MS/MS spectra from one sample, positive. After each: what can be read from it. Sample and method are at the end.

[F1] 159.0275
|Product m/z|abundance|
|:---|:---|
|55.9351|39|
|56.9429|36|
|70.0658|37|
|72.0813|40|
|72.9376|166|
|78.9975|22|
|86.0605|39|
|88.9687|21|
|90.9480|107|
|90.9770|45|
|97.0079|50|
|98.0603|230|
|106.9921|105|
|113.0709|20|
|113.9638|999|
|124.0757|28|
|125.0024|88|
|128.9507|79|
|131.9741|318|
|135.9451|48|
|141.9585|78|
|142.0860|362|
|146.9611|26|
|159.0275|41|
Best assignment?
Reads as inorganic or metal-containing ion. This scan alone may not settle the call. RT = 0.4 min

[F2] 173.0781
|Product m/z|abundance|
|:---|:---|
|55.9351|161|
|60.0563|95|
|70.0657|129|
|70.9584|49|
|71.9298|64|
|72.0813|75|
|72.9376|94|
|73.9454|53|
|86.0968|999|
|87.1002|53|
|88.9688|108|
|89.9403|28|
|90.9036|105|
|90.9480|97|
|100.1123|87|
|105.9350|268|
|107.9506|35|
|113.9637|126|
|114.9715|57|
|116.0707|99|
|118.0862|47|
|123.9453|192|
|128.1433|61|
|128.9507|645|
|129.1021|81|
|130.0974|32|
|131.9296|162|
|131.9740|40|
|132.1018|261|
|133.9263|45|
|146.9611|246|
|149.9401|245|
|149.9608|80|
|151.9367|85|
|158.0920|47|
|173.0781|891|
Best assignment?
Small ions: 116.0707 C5H10NO2+. Formula: undetermined. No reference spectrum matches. RT = 0.4 min

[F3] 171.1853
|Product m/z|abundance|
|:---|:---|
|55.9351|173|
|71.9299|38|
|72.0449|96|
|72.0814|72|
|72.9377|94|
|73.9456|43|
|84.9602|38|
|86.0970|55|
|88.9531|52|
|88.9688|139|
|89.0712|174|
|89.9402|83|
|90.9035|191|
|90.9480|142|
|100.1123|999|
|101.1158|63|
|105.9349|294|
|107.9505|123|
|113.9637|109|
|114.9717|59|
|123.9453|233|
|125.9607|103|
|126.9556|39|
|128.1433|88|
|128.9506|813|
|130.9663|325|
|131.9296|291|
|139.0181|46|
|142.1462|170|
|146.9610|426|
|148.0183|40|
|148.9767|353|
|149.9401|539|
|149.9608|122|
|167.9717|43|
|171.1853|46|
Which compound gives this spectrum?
C10H23N2+; most likely C10H22N2 as [M+H]+. No structure assigned. Some main peaks are unassigned, so the spectrum may be mixed. RT = 0.4 min

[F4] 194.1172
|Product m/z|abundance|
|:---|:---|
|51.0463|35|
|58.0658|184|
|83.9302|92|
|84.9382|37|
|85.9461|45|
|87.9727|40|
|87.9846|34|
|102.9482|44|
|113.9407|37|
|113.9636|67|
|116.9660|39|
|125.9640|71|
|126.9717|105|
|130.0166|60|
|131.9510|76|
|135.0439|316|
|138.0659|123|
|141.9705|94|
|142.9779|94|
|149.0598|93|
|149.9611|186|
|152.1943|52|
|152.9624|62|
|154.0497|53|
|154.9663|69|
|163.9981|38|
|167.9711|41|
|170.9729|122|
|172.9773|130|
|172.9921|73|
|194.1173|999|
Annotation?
The ion is C11H16NO2+. This scan alone may not settle the call. RT = 0.4 min

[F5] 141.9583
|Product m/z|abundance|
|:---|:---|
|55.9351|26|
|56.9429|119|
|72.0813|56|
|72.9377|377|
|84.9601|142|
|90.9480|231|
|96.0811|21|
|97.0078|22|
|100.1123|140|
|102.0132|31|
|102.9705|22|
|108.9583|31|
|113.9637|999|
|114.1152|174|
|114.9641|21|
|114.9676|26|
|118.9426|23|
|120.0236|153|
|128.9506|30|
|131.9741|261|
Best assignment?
Reads as inorganic or metal-containing ion. RT = 0.4 min

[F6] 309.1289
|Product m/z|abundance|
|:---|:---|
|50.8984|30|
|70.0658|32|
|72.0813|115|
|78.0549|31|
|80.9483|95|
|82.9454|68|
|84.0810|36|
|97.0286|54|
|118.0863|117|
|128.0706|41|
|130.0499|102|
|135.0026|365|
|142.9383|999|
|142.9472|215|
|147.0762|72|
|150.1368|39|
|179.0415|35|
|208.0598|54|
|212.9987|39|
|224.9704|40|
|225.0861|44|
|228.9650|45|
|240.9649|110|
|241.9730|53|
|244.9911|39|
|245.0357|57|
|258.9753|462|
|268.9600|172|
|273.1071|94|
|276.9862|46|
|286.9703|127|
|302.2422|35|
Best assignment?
The ion is C11H21N2O8+. This scan alone may not settle the call. Some main peaks are unassigned, so the spectrum may be mixed. RT = 0.3 min

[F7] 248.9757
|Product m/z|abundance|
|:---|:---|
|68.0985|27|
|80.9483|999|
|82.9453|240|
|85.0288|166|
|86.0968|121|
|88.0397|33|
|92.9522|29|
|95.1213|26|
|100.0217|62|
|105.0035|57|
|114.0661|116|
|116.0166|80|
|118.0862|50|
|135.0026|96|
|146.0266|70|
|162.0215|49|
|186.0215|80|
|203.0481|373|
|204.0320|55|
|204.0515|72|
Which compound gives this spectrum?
Formula: undetermined. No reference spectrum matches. RT = 0.3 min

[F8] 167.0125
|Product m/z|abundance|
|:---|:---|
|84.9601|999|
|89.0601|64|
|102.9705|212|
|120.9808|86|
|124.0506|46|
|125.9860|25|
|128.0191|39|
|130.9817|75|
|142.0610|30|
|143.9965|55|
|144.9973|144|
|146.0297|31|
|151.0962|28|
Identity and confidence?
Reads as inorganic or metal-containing ion. RT = 0.4 min

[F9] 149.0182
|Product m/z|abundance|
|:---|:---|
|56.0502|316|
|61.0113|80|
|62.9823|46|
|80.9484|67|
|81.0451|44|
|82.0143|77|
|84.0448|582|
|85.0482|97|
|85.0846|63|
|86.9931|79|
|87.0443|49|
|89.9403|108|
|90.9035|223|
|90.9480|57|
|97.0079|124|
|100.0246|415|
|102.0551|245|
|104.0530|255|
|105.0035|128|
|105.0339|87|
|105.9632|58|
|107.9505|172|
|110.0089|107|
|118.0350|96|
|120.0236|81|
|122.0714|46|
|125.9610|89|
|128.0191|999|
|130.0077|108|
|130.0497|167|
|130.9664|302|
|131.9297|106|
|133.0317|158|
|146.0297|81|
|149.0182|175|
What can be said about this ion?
Formula: undetermined. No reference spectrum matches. RT = 0.4 min

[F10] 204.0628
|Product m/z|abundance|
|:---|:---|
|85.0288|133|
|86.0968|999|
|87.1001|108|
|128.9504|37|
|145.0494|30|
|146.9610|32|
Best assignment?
The ion is C9H11NNaO3+. This ion alone may not settle the call. Some main peaks are unassigned, so the spectrum may be mixed. RT = 0.4 min

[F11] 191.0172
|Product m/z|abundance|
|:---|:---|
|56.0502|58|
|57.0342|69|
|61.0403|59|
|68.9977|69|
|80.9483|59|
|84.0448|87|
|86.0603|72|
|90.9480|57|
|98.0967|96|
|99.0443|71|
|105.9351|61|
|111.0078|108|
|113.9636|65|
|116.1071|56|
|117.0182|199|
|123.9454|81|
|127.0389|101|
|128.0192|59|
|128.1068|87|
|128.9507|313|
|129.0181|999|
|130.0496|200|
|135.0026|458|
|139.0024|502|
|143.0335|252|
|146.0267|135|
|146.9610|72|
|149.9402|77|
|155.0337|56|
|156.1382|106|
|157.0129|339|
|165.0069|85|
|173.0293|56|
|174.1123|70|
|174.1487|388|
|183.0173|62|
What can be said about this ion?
Reads as inorganic or metal-containing ion. This scan alone may not settle the call. RT = 0.3 min

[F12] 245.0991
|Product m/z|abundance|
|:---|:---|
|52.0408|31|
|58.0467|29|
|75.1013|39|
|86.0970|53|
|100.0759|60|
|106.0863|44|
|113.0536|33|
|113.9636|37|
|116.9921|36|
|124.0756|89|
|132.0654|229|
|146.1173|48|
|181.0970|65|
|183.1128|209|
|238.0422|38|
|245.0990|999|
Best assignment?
Small ions: 124.0756 C7H10NO+, 106.0863 C4H12NO2+. Formula: undetermined. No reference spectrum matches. RT = 0.4 min

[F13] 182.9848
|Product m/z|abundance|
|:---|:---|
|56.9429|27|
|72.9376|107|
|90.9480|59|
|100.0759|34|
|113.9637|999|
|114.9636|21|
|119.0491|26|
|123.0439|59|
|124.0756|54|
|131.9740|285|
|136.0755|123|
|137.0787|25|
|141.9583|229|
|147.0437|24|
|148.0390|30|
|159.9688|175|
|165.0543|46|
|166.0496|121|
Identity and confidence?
Reads as inorganic or metal-containing ion. RT = 0.4 min

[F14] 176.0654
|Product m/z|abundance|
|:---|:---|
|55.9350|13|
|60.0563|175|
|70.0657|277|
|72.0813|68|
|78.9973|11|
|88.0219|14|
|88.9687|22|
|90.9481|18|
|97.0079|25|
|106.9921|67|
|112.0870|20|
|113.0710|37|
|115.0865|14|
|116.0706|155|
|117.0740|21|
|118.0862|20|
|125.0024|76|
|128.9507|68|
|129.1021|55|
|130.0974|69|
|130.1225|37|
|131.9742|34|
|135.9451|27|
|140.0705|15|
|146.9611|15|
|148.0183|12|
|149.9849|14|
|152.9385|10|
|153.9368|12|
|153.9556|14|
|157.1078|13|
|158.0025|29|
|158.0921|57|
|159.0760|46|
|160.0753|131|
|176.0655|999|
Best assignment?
Small ions: 113.0710 C5H9N2O+. Formula: undetermined. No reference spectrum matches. RT = 0.4 min

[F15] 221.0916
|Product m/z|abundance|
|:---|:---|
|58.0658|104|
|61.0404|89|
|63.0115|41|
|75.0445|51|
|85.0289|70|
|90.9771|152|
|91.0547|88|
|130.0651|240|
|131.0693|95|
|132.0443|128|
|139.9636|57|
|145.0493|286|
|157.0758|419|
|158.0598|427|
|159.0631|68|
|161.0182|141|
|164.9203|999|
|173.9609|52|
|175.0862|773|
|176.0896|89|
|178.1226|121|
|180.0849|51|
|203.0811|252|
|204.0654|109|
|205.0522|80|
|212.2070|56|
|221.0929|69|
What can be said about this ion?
C11H13N2O3+; most likely C11H12N2O3 as [M+H]+. No structure assigned. RT = 0.4 min.
Structure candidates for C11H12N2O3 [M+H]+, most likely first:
- Oxindolylalanine, NC(CC1C(=O)Nc2ccccc21)C(=O)O, p=27%
- 2-amino-3-(3-hydroxyindol-3-yl)propanoic acid, NC(CC1(O)C=Nc2ccccc21)C(=O)O, p=6%
- O=CC1CC2(O)c3ccccc3NC2(O)N1, p=5%
- O=C(O)C1CC2(O)c3ccccc3NC2N1, p=4%
- none of these, p=58%
Fragment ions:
- 58.0658 C3H8N+
- 75.0445 C3H7O2+
- 85.0289 C4H5O2+
- 91.0547 C7H7+
- 130.0651 C9H8N+ loss of C2H5NO3
- 132.0443 C8H6NO+ loss of C3H7NO2
- 157.0758 C10H9N2+ loss of CH2O2 + H2O
- 158.0598 C10H8NO+ loss of CH5NO2
- 175.0862 C10H11N2O+ loss of CH2O2
- 203.0811 C11H11N2O2+ loss of H2O
- 204.0654 C11H10NO3+ loss of NH3
- 221.0929 precursor

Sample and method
Source: Homo sapiens
Mass spectrometer: Q Exactive
Material: blood plasma
Title: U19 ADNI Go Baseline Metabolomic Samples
